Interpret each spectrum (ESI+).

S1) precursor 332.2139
(101.069, 10) = C4H9N2O+
(104.052, 10)
(110.070, 27) = C5H8N3+
(116.070, 15) = C5H10NO2+
(118.085, 50) = C5H12NO2+
(120.080, 26)
(129.101, 23)
(136.075, 33) = C8H10NO+
(142.122, 37) = C8H16NO+
(152.106, 11) = C9H14NO+
(155.117, 11) = C8H15N2O+
(169.134, 11) = C9H17N2O+
(173.128, 39) = C8H17N2O2+
(183.113, 8) = C9H15N2O2+
(185.164, 18) = C10H21N2O+
(187.144, 66) = C9H19N2O2+
(201.123, 21) = C9H17N2O3+
(215.139, 20)
(219.134, 100) = C9H19N2O4+
(220.137, 9)
(229.119, 12) = C10H17N2O4+
(229.154, 16)
Best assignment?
Tentative composition C15H30N3O5+. This ion alone may not settle the call. (p = 0.57). It comes off at 231 s.

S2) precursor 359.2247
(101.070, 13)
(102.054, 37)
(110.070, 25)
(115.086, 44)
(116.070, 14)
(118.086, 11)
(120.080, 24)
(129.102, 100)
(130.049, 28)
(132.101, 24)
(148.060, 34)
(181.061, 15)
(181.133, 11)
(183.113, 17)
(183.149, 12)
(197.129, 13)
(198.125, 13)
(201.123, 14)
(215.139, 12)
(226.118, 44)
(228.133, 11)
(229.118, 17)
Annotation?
Low-mass fragments fit 118.086 C5H12NO2+, 116.070 C5H10NO2+, 115.086 C5H11N2O+, 102.054 C4H8NO2+, 101.070 C4H9N2O+. No confident formula. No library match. It comes off at 233 s.

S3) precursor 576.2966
(110.070, 6) = C5H8N3+
(120.080, 4)
(217.119, 16)
(226.119, 3)
(229.154, 4)
(230.113, 5) = C9H16N3O4+
(235.119, 4)
(245.128, 14) = C14H17N2O2+
(266.125, 10)
(314.171, 65)
(315.173, 13)
(331.161, 11)
(350.138, 4)
(363.178, 11)
(405.722, 5)
(419.719, 16)
(420.222, 7)
(428.214, 15)
(468.246, 7)
(468.748, 4)
(573.315, 4)
(576.301, 100) = precursor
What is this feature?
Tentative composition C28H42N5O8+. This scan alone may not settle the call. (p = 0.65). It comes off at 198 s.

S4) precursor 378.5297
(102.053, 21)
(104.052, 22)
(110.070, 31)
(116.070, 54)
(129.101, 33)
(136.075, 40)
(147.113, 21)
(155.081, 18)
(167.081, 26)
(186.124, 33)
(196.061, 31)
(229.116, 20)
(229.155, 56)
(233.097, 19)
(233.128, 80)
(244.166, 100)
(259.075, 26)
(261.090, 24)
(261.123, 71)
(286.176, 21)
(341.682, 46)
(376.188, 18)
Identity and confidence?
Low-mass fragments fit 116.070 C5H10NO2+, 102.053 C4H8NO2+. No confident formula. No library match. It comes off at 199 s.

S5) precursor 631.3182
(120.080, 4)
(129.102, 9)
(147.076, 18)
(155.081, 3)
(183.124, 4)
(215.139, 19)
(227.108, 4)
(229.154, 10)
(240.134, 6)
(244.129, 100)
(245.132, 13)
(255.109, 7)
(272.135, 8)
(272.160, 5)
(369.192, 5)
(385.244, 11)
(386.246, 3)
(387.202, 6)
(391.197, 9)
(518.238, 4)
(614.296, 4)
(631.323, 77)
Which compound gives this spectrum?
Ranked ion formulas (unconfirmed): C33H47N2O10+ (score 0.12, explains 100%). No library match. It comes off at 241 s.

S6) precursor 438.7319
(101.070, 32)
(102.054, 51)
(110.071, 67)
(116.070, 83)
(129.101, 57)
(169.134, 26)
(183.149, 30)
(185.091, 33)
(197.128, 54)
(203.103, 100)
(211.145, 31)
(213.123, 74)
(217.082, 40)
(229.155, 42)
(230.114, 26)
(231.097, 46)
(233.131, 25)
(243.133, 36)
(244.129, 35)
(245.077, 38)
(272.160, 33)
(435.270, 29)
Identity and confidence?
Low-mass fragments fit 116.070 C5H10NO2+, 102.054 C4H8NO2+, 101.070 C4H9N2O+. No confident formula. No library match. It comes off at 239 s.

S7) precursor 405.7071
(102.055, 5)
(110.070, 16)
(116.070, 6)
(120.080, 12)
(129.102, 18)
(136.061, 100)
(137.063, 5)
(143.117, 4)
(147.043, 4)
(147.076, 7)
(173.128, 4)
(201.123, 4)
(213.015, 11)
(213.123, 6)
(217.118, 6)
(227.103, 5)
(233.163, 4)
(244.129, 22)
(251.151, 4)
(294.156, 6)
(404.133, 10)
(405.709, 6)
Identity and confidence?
Low-mass fragments fit 116.070 C5H10NO2+, 102.055 C4H8NO2+. No confident formula. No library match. It comes off at 222 s.

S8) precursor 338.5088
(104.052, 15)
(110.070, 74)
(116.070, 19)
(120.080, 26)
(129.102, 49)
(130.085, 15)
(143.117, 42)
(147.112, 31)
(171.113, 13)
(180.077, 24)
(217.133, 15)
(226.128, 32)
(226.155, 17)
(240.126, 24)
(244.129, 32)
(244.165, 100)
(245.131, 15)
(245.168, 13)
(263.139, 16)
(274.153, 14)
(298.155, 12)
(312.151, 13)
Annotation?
Low-mass fragments fit 116.070 C5H10NO2+. No confident formula. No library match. It comes off at 210 s.

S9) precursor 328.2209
(101.070, 3)
(110.070, 7) = C5H8N3+
(116.070, 100) = C5H10NO2+
(117.073, 6)
(120.080, 7)
(129.102, 3)
(142.121, 3)
(183.149, 7)
(185.165, 51) = C10H21N2O+
(186.168, 6)
(187.144, 14) = C9H19N2O2+
(213.160, 5) = C11H21N2O2+
(229.155, 4)
Which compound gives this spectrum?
Tentatively Ile-Val-Pro, CCC(C)C(N)C(=O)NC(C(=O)N1CCCC1C(=O)O)C(C)C or a related isomer (C16H29N3O4, [M+H]+). (p = 0.52). It comes off at 191 s.
Chance of each structure for C16H29N3O4 [M+H]+: Val-Leu-Pro, CC(C)CC(NC(=O)C(N)C(C)C)C(=O)N1CCCC1C(=O)O, p=0.11 | Val-Ile-Pro, CCC(C)C(NC(=O)C(N)C(C)C)C(=O)N1CCCC1C(=O)O, p=0.10 | Ile-Val-Pro, CCC(C)C(N)C(=O)NC(C(=O)N1CCCC1C(=O)O)C(C)C, p=0.05 | not listed, p=0.74

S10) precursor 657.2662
(110.070, 4)
(116.070, 4)
(129.102, 5)
(147.076, 3)
(157.097, 13) = C7H13N2O2+
(185.092, 15) = C8H13N2O3+
(187.071, 4)
(215.139, 9)
(217.119, 9)
(227.102, 4)
(231.170, 4)
(235.092, 13)
(244.129, 10)
(300.154, 6) = C13H22N3O5+
(301.150, 4)
(314.134, 8)
(314.171, 10)
(317.144, 5)
(332.145, 100)
(333.148, 13)
(344.181, 4)
(417.233, 3)
What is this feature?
Likely formula C27H40N6O13 ([M+H]+, ion C27H41N6O13+). (p = 0.90). It comes off at 226 s.
Chance of each structure for C27H40N6O13 [M+H]+: CC(C)C(NC(=O)C(CC(=O)O)NC(=O)C1CCC(=O)N1)C(=O)N1CCCC1C(=O)NC(CO)C(=O)NC(CCC(=O)O)C(=O)O (in silico), p=0.22 | not listed, p=0.78

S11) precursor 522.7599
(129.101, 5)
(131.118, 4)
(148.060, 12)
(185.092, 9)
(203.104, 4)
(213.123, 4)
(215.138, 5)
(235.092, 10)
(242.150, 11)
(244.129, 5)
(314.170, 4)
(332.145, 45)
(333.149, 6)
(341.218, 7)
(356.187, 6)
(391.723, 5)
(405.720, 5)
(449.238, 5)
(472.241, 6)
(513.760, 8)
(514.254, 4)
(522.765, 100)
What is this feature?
No confident formula. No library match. It comes off at 198 s.

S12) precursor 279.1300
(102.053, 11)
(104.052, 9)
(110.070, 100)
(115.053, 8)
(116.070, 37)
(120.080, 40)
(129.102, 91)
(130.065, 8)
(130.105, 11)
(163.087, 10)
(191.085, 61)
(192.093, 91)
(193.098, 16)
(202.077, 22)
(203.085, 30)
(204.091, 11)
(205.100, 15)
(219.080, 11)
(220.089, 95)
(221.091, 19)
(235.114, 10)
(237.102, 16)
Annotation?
Low-mass fragments fit 116.070 C5H10NO2+, 102.053 C4H8NO2+. No confident formula. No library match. It comes off at 229 s.

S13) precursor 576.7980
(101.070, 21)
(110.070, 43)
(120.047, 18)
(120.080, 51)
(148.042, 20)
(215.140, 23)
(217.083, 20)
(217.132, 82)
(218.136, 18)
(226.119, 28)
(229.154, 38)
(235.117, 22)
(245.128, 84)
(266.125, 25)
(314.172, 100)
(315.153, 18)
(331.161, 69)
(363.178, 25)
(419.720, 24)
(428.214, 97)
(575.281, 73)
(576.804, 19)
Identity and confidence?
Low-mass fragments fit 101.070 C4H9N2O+. No confident formula. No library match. It comes off at 190 s.

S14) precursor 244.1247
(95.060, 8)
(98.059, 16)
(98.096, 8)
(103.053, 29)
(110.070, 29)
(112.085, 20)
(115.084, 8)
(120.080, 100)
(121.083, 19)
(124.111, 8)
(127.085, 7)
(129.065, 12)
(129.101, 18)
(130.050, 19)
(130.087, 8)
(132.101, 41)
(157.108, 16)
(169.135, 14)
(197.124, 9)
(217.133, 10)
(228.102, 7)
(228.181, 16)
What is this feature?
No confident formula. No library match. It comes off at 219 s.

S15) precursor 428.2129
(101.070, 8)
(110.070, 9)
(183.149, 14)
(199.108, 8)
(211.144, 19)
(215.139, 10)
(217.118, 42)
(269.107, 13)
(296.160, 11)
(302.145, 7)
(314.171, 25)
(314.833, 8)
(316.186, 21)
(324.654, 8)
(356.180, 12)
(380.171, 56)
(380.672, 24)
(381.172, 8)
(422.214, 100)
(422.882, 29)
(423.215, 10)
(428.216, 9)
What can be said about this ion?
Low-mass fragments fit 101.070 C4H9N2O+. No confident formula. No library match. It comes off at 229 s.

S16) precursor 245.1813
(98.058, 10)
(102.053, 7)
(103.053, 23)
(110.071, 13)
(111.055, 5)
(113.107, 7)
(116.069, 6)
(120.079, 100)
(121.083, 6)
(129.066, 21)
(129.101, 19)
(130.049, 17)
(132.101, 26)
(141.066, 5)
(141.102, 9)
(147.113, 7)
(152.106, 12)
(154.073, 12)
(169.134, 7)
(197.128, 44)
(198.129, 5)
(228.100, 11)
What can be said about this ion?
Low-mass fragments fit 113.107 C6H13N2+, 102.053 C4H8NO2+. No confident formula. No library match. It comes off at 211 s.

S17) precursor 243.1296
(96.044, 10) = C5H6NO+
(98.058, 11) = C5H8NO+
(103.053, 47) = C8H7+
(110.070, 39)
(112.086, 7)
(120.080, 95)
(121.066, 7) = C8H9O+
(129.101, 46)
(130.049, 17) = C5H8NO3+
(130.086, 14) = C6H12NO2+
(131.051, 7)
(132.101, 100) = C6H14NO2+
(141.066, 15) = C6H9N2O2+
(152.106, 11) = C9H14NO+
(159.090, 9) = C10H11N2+
(181.076, 8)
(197.128, 24) = C10H17N2O2+
(197.150, 8)
(200.106, 8)
(206.169, 7)
(223.169, 7)
(239.201, 13)
Which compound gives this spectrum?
Likely formula C11H18N2O4 ([M+H]+, ion C11H19N2O4+). This scan alone may not settle the call. (p = 0.74). It comes off at 233 s.
Chance of each structure for C11H18N2O4 [M+H]+: Pyroglutamylleucine, CC(C)CC(NC(=O)C1CCC(=O)N1)C(=O)O, p=0.09 | CC(C)CC1NC(=O)C(CCC(=O)O)NC1=O, p=0.04 | not listed, p=0.87

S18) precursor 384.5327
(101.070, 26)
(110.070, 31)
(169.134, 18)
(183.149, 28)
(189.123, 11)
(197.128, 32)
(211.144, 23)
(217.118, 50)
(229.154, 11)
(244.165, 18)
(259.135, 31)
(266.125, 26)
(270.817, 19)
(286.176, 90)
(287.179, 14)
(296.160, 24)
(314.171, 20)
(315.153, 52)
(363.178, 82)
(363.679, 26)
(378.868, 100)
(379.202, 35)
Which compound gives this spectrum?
Low-mass fragments fit 101.070 C4H9N2O+. No confident formula. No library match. It comes off at 209 s.

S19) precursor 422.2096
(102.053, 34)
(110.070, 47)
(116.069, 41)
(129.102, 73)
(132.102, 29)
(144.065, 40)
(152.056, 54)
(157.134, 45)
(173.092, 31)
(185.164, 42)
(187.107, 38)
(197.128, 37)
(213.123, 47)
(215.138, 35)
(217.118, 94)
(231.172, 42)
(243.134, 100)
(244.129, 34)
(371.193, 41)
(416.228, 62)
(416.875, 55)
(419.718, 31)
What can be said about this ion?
Low-mass fragments fit 116.069 C5H10NO2+, 102.053 C4H8NO2+. No confident formula. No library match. It comes off at 228 s.

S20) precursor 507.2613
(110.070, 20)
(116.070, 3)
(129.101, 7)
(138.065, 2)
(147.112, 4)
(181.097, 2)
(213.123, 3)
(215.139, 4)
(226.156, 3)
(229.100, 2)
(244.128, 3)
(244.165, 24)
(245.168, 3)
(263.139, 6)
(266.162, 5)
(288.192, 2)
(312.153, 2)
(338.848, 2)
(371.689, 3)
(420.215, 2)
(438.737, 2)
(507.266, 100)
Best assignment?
Low-mass fragments fit 116.070 C5H10NO2+. No confident formula. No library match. It comes off at 216 s.

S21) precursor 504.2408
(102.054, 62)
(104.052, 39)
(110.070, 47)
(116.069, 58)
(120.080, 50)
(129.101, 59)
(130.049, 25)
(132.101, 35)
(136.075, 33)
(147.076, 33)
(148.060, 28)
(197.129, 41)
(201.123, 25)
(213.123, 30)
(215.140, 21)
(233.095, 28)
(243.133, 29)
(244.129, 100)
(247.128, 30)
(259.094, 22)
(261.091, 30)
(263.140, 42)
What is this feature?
Low-mass fragments fit 116.069 C5H10NO2+, 102.054 C4H8NO2+. No confident formula. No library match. It comes off at 240 s.

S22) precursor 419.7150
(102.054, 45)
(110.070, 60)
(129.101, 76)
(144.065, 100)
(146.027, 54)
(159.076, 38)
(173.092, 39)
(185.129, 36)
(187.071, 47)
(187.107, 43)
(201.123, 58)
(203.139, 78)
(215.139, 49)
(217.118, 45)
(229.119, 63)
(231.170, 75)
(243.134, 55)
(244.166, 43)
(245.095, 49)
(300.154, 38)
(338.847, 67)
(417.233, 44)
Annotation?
Low-mass fragments fit 102.054 C4H8NO2+. No confident formula. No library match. It comes off at 212 s.

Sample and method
Sample origin: Photorhabdus or Xenorhabdus
Instrument: impact
Preparation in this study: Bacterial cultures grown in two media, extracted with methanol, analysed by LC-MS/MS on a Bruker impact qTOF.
Sample: material: bacterial culture extract; method: Bruker impact qTOF LC-MS/MS; extract: methanol
Dataset: PhotoXeno Thai screen
